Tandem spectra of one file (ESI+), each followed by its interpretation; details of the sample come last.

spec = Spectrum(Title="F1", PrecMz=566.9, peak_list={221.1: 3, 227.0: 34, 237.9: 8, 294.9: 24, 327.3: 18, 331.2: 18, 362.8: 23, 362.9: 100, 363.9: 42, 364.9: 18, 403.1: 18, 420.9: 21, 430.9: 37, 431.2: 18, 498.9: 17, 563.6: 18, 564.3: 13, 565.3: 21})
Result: Likely inorganic or metal-containing ion. Retention time: 8.4 min.

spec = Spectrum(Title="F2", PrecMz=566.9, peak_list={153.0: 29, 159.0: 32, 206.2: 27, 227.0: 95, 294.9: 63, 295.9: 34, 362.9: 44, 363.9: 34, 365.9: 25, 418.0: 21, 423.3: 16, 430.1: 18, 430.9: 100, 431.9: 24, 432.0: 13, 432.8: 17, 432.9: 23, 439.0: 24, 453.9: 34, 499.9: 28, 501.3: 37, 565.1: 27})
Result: Likely inorganic or metal-containing ion. Retention time: 8.4 min.

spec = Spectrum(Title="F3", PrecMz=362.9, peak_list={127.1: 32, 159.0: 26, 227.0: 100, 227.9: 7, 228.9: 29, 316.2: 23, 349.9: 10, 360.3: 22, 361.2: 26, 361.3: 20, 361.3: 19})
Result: Likely inorganic or metal-containing ion. This scan alone may not settle the call. Retention time: 8.5 min.

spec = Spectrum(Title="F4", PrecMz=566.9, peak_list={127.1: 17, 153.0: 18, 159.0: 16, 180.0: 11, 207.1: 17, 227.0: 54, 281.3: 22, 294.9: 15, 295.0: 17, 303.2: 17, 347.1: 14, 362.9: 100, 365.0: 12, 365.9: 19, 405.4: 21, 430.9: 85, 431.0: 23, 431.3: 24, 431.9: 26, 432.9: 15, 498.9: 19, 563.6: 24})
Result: Likely inorganic or metal-containing ion. Retention time: 8.5 min.

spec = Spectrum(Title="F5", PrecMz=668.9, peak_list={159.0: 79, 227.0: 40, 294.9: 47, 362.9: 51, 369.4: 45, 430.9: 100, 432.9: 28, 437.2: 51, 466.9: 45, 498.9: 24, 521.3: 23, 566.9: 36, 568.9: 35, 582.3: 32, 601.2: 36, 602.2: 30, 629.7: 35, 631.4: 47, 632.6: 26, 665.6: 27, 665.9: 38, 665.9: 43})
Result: Likely inorganic or metal-containing ion. Retention time: 8.9 min.

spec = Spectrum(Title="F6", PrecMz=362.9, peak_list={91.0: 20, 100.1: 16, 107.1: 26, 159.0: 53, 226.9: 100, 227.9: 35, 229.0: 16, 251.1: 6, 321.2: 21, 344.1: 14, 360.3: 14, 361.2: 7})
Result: Likely inorganic or metal-containing ion. This scan alone may not settle the call. Retention time: 8.9 min.

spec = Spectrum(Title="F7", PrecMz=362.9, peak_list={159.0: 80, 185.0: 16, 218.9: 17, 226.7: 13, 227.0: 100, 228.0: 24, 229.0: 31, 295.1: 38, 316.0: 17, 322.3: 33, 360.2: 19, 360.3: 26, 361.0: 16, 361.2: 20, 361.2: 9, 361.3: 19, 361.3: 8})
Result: Likely inorganic or metal-containing ion. This scan alone may not settle the call. Retention time: 9.1 min.

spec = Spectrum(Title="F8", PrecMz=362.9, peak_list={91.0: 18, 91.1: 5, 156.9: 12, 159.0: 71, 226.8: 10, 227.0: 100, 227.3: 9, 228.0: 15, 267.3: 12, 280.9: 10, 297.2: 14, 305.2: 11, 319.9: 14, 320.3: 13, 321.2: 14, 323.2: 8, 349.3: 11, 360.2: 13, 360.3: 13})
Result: Likely inorganic or metal-containing ion. This scan alone may not settle the call. Retention time: 9.3 min.

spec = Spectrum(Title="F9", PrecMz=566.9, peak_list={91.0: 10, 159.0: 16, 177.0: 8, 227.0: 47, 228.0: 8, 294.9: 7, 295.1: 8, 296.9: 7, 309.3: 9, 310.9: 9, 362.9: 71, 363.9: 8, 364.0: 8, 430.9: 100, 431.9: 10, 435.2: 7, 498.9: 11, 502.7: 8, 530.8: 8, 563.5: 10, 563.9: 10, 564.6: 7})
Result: Likely inorganic or metal-containing ion. Retention time: 9.7 min.

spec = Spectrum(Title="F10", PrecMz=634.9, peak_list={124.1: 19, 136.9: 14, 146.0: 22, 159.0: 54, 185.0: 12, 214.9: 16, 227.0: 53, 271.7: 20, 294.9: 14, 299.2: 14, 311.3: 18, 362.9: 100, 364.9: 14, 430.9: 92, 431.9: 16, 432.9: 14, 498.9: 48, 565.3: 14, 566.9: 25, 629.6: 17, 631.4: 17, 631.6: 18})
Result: Likely inorganic or metal-containing ion. Retention time: 9.7 min.

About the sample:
Organism: Homo sapiens
MS platform: maXis
Study design: Skin swab samples were collected from 17 facial spots of one volunteer every day for 10 days to map the skin surface chemistry over time. Beauty products used by the subject were also analysed to relate skin molecules to product exposure.
Preparation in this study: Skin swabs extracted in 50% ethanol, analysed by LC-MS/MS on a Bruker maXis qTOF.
Sample metadata: material: facial skin swab; time: day 9
Dataset: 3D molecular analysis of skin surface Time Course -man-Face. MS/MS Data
